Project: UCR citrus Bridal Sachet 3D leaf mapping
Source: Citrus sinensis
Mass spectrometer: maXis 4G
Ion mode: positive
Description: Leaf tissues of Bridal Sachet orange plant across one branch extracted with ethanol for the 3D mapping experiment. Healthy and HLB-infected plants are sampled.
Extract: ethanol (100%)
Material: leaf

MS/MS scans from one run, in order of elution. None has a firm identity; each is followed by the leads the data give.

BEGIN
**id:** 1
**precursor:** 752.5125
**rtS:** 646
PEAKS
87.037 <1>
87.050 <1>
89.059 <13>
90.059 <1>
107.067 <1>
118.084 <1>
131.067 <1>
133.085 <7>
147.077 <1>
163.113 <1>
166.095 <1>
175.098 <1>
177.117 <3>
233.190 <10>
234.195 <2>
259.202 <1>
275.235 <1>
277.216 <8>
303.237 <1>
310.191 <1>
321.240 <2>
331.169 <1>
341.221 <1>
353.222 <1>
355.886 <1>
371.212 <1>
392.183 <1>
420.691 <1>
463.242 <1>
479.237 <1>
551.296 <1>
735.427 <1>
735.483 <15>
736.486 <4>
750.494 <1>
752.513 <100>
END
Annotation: Best ion formula, uncertain: C38H74NO13+.
Assigned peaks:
  89.059 C4H9O2+
  118.084 C5H12NO2+
  133.085 C6H13O3+
  275.235 C19H31O+
  277.216 C18H29O2+
  321.240 C20H33O3+
  331.169 C23H23O2+
  353.222 C27H29+
  392.183 C24H26NO4+
  735.483 C38H71O13+ loss of NH3
  752.513 C38H74NO13+ (precursor)
Possible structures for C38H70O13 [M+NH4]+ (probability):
  CC(C)(C)CC(C)(C)c1ccc(OCCOCCOCCOCCOCCOCCOCCOCCOCCOCCOCCOCCO)cc1 15%
  CCCCCCCCc1ccc(OCCOCCOCCOCCOCCOCCOCCOCCOCCOCCOCCOCCO)cc1 9%
  not listed 76%

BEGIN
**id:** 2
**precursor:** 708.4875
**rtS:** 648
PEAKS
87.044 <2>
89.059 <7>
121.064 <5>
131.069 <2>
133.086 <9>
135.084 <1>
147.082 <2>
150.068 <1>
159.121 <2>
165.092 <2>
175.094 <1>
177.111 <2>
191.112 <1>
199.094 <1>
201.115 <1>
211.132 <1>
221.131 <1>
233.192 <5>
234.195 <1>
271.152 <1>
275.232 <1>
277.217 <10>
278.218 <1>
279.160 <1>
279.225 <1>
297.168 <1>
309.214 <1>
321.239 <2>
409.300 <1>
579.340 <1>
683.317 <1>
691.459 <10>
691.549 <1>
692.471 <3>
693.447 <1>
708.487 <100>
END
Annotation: Best ion formula, uncertain: C36H70NO12+.
Assigned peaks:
  87.044 C4H7O2+
  89.059 C4H9O2+
  121.064 C8H9O+
  131.069 C6H11O3+
  133.086 C6H13O3+
  165.092 C10H13O2+
  177.111 C8H17O4+
  199.094 C10H15O4+
  211.132 C12H19O3+
  221.131 C17H17+
  271.152 C14H23O5+
  277.217 C18H29O2+
  297.168 C16H25O5+
  321.239 C20H33O3+
  579.340 C28H51O12+
  691.459 C36H67O12+ loss of NH3
  708.487 C36H70NO12+ (precursor)

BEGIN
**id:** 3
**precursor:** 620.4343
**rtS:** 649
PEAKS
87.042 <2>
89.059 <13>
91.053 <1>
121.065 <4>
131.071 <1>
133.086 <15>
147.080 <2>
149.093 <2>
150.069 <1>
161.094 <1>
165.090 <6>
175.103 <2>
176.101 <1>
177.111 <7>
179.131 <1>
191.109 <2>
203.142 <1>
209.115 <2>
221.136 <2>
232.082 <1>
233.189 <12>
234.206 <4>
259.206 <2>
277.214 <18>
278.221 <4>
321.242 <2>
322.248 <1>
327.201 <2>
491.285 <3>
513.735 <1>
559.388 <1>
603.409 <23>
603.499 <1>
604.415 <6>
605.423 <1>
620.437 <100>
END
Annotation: [M+NH4]+ of C32H58O10; best candidate, uncertain: Igepal CA, CC(C)(C)CC(C)(C)c1ccc(OCCOCCOCCOCCOCCOCCOCCOCCOCCO)cc1. Likely class: Benzene and substituted derivatives.
Assigned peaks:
  89.059 C4H9O2+
  121.065 C8H9O+
  131.071 C6H11O3+
  133.086 C6H13O3+
  147.080 C10H11O+
  165.090 C10H13O2+
  177.111 C8H17O4+
  203.142 C14H19O+
  209.115 C12H17O3+
  221.136 C10H21O5+
  234.206 C12H28NO3+
  259.206 C18H27O+
  277.214 C18H29O2+
  321.242 C20H33O3+
  327.201 C14H31O8+
  491.285 C24H43O10+
  603.409 C32H59O10+ loss of NH3
  620.437 C32H62NO10+ (precursor)
Possible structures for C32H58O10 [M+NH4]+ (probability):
  Igepal CA, CC(C)(C)CC(C)(C)c1ccc(OCCOCCOCCOCCOCCOCCOCCOCCOCCO)cc1 58%
  CCCCCCCCc1ccc(OCCOCCOCCOCCOCCOCCOCCOCCOCCO)cc1 13%
  not listed 29%

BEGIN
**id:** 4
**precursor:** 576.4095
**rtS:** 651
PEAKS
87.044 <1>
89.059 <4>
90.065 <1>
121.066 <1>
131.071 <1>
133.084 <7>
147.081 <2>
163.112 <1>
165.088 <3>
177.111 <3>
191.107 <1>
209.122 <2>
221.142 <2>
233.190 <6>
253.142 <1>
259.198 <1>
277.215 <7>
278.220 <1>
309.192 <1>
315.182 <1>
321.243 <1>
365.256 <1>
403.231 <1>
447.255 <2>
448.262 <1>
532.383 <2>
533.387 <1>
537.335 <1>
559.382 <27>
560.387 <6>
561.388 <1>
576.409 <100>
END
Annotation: [M+NH4]+ of C30H54O9, probably Anapoe-X-114, CC(C)(C)CC(C)(C)c1ccc(OCCOCCOCCOCCOCCOCCOCCOCCO)cc1. Likely class: Benzene and substituted derivatives.
Assigned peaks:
  89.059 C4H9O2+ (piece *CCOCCO)
  121.066 C8H9O+
  133.084 C6H13O3+ (piece *CCOCCOCCO)
  147.081 C10H11O+
  177.111 C8H17O4+ (piece *CCOCCOCCOCCO)
  277.215 C18H29O2+ (piece *CCOCCOc1ccc(C(C)(C)CC(C)(C)C)cc1)
  447.255 C22H39O9+ (piece *c1ccc(OCCOCCOCCOCCOCCOCCOCCOCCO)cc1)
  532.383 C28H54NO8+ loss of C2H4O
  559.382 C30H55O9+ loss of NH3
  576.409 C30H58NO9+ (precursor)
Possible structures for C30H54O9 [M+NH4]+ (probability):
  Anapoe-X-114, CC(C)(C)CC(C)(C)c1ccc(OCCOCCOCCOCCOCCOCCOCCOCCO)cc1 74%
  CCCCCCCCc1ccc(OCCOCCOCCOCCOCCOCCOCCOCCO)cc1 4%
  not listed 22%

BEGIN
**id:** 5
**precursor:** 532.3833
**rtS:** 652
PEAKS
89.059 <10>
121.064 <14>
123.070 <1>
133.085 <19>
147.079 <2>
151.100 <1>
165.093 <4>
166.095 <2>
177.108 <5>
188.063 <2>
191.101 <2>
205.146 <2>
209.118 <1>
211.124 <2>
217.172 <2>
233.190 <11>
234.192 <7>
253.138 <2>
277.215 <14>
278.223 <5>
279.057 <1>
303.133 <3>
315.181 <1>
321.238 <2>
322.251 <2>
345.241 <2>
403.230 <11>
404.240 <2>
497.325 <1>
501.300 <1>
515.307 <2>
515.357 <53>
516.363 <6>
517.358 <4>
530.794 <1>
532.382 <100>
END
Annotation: Best ion formula, uncertain: C28H54NO8+. Another ion of the same compound would help confirm this.
Assigned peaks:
  121.064 C8H9O+
  147.079 C10H11O+
  277.215 C18H29O2+
  403.230 C20H35O8+
  515.357 C28H51O8+ loss of NH3
  532.382 C28H54NO8+ (precursor)

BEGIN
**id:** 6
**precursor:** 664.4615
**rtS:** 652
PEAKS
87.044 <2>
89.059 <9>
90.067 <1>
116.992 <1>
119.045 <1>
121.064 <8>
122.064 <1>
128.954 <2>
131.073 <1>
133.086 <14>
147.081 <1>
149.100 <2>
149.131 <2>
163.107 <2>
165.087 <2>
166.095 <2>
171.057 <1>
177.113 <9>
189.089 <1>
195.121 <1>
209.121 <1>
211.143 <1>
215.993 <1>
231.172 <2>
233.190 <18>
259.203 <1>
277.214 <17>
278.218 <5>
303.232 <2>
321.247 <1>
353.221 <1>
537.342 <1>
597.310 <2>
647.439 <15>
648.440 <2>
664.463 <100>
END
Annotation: [M+NH4]+ of C34H62O11; best candidate, uncertain: Oxtoxynol-10, CC(C)(C)CC(C)(C)c1ccc(OCCOCCOCCOCCOCCOCCOCCOCCOCCOCCO)cc1.
Assigned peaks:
  87.044 C4H7O2+
  89.059 C4H9O2+
  121.064 C8H9O+
  133.086 C6H13O3+
  147.081 C10H11O+
  149.131 C11H17+
  177.113 C8H17O4+
  189.089 C12H13O2+
  195.121 C8H19O5+
  231.172 C16H23O+
  259.203 C18H27O+
  277.214 C18H29O2+
  303.232 C20H31O2+
  647.439 C34H63O11+ loss of NH3
  664.463 C34H66NO11+ (precursor)
Possible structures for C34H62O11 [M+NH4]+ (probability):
  Oxtoxynol-10, CC(C)(C)CC(C)(C)c1ccc(OCCOCCOCCOCCOCCOCCOCCOCCOCCOCCO)cc1 57%
  CCCCCCCCc1ccc(OCCOCCOCCOCCOCCOCCOCCOCCOCCOCCO)cc1 10%
  CCCCCC(C)(C)c1ccc(OCCOCCOCCOCCOCCOCCOCCOCCOCCOCCO)cc1 4%
  not listed 29%

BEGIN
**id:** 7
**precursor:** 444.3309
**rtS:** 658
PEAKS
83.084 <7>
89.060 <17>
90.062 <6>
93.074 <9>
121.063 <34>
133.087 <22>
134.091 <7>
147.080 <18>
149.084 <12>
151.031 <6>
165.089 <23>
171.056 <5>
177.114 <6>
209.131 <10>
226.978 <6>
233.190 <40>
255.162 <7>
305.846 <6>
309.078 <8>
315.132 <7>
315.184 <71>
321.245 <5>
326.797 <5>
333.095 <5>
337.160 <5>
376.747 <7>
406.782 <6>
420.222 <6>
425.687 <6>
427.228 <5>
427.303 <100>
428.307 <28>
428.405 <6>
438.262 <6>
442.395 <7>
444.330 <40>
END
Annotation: Composition C24H46NO6+; not identified further. This scan alone may not settle the call.
Assigned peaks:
  83.084 C6H11+
  121.063 C8H9O+
  147.080 C10H11O+
  165.089 C10H13O2+
  209.131 C16H17+
  427.303 C24H43O6+ loss of NH3
  444.330 C24H46NO6+ (precursor)

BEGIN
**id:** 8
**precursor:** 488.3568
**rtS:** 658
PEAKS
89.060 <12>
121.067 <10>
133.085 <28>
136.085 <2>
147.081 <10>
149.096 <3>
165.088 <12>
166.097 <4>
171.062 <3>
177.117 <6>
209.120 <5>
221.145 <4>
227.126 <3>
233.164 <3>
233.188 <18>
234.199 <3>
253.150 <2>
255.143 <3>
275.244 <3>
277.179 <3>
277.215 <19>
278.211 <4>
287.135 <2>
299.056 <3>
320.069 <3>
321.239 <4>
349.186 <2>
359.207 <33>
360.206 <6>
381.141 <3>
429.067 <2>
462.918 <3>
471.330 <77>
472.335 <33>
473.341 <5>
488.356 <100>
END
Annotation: [M+NH4]+ of C26H46O7, probably CC(C)(C)CC(C)(C)c1ccc(OCCOCCOCCOCCOCCOCCO)cc1.
Assigned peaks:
  147.081 C10H11O+
  227.126 C12H19O4+
  255.143 C10H23O7+
  359.207 C18H31O7+ (piece *c1ccc(OCCOCCOCCOCCOCCOCCO)cc1)
  471.330 C26H47O7+ loss of NH3
  488.356 C26H50NO7+ (precursor)
Possible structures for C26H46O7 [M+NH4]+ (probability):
  CC(C)(C)CC(C)(C)c1ccc(OCCOCCOCCOCCOCCOCCO)cc1 74%
  not listed 26%

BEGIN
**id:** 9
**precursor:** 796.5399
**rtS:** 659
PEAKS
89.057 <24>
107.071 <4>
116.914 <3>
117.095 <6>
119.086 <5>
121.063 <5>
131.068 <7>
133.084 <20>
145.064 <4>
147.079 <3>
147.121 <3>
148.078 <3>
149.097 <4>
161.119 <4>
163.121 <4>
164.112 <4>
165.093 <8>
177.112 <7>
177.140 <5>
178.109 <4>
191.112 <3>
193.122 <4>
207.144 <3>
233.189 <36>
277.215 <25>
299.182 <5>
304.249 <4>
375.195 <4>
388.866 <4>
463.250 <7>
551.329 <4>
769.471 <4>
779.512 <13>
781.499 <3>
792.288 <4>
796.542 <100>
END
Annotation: Best ion formula, uncertain: C40H78NO14+.
Assigned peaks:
  107.071 C4H11O3+
  119.086 C9H11+
  121.063 C8H9O+
  145.064 C10H9O+
  147.079 C10H11O+
  149.097 C10H13O+
  177.112 C8H17O4+
  193.122 C12H17O2+
  277.215 C18H29O2+
  299.182 C16H27O5+
  304.249 C16H34NO4+
  375.195 C25H27O3+
  463.250 C22H39O10+
  779.512 C40H75O14+ loss of NH3
  796.542 C40H78NO14+ (precursor)
Possible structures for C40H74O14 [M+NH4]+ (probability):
  CCCCCCCCc1ccc(OCCOCCOCCOCCOCCOCCOCCOCCOCCOCCOCCOCCOCCO)cc1 14%
  Triton X-100.13, CC(C)(C)CC(C)(C)c1ccc(OCCOCCOCCOCCOCCOCCOCCOCCOCCOCCOCCOCCOCCO)cc1 10%
  not listed 76%

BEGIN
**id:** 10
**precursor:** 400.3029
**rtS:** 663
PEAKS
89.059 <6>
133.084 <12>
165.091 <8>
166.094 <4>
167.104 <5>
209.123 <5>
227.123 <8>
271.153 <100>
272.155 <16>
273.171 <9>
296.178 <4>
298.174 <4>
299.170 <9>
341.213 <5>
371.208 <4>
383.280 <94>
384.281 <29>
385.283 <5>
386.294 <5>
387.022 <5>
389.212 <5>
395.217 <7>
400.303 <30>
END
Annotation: Composition C22H42NO5+; not identified further. This scan alone may not settle the call.
Assigned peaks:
  165.091 C10H13O2+
  271.153 C14H23O5+
  273.171 C14H25O5+
  383.280 C22H39O5+ loss of NH3
  400.303 C22H42NO5+ (precursor)

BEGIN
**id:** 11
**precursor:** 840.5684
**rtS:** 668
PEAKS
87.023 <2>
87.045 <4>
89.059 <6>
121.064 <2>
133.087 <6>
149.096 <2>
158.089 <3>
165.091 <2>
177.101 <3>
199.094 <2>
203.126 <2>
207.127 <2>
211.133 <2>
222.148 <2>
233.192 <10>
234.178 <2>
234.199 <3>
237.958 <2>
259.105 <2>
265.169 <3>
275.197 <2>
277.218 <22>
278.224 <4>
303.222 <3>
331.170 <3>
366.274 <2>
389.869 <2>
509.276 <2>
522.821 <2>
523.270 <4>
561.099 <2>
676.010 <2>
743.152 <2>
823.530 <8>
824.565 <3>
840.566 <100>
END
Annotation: Best ion formula, uncertain: C42H82NO15+. This scan alone may not settle the call.

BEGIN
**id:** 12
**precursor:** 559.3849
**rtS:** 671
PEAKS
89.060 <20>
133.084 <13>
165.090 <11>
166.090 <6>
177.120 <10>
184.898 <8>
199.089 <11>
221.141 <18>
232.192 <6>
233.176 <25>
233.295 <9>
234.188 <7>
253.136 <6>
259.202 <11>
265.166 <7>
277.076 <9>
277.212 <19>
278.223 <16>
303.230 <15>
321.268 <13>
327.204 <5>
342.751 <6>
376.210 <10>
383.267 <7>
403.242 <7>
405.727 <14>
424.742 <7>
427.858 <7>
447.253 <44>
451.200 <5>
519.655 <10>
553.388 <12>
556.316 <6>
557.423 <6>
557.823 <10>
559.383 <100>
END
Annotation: Best ion formula, uncertain: C30H55O9+. This scan alone may not settle the call.

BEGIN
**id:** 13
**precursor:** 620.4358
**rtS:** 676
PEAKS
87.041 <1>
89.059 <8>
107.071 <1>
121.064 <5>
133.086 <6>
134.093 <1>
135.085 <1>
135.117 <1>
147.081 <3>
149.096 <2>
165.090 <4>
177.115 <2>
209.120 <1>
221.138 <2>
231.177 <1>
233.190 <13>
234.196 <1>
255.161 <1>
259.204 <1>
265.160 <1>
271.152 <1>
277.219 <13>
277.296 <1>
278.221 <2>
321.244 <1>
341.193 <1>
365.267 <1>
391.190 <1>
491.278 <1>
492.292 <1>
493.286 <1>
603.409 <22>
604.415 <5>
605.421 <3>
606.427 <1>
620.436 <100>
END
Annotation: [M+NH4]+ of C32H58O10; best candidate, uncertain: Igepal CA, CC(C)(C)CC(C)(C)c1ccc(OCCOCCOCCOCCOCCOCCOCCOCCOCCO)cc1. Likely class: Benzene and substituted derivatives.
Assigned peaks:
  89.059 C4H9O2+
  121.064 C8H9O+
  133.086 C6H13O3+
  135.117 C10H15+
  147.081 C10H11O+
  149.096 C10H13O+
  165.090 C10H13O2+
  221.138 C10H21O5+
  603.409 C32H59O10+ loss of NH3
  620.436 C32H62NO10+ (precursor)
Possible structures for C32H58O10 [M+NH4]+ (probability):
  Igepal CA, CC(C)(C)CC(C)(C)c1ccc(OCCOCCOCCOCCOCCOCCOCCOCCOCCO)cc1 58%
  CCCCCCCCc1ccc(OCCOCCOCCOCCOCCOCCOCCOCCOCCO)cc1 13%
  not listed 29%

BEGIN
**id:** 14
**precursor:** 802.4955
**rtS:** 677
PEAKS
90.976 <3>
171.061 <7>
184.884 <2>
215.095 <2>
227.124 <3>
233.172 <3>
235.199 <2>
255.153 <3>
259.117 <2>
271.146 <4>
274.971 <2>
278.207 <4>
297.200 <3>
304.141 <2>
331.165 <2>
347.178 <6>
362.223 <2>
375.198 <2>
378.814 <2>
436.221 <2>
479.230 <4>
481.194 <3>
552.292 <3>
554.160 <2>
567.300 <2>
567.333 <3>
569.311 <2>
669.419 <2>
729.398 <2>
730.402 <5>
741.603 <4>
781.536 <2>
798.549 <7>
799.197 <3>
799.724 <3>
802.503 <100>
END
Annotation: Unassigned.

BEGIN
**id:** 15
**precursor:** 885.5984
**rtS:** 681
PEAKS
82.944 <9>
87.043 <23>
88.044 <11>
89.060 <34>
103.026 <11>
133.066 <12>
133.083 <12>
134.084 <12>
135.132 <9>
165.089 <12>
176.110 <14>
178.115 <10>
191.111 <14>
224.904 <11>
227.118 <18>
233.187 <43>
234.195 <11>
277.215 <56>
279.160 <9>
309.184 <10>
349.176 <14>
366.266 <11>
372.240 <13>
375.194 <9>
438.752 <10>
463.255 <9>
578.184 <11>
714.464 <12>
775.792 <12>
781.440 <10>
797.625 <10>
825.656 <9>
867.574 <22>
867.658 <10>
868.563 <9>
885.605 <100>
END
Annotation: Mass differences fit NH3 to 868.563. Small ions: 89.060 C4H9O2+, 87.043 C4H7O2+. Possible markers: 89.060 (polyethylene glycol unit).

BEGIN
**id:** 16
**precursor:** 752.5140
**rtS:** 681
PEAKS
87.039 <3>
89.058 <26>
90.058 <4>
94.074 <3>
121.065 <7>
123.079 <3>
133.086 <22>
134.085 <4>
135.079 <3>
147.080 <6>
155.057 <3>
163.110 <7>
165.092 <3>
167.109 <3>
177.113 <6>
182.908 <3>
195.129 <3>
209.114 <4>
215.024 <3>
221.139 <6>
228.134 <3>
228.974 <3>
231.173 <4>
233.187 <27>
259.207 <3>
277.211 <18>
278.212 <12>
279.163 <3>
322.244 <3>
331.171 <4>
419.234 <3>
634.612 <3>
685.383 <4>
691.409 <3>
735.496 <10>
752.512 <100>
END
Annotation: Best ion formula, uncertain: C38H74NO13+.
Assigned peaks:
  89.058 C4H9O2+
  121.065 C8H9O+
  123.079 C8H11O+
  133.086 C6H13O3+
  135.079 C9H11O+
  147.080 C10H11O+
  163.110 C11H15O+
  221.139 C10H21O5+
  231.173 C16H23O+
  278.212 C17H28NO2+
  752.512 C38H74NO13+ (precursor)
Possible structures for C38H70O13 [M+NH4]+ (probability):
  CCCCCCCCc1ccc(OCCOCCOCCOCCOCCOCCOCCOCCOCCOCCOCCOCCO)cc1 7%
  CC(C)(C)CC(C)(C)c1ccc(OCCOCCOCCOCCOCCOCCOCCOCCOCCOCCOCCOCCO)cc1 6%
  not listed 87%
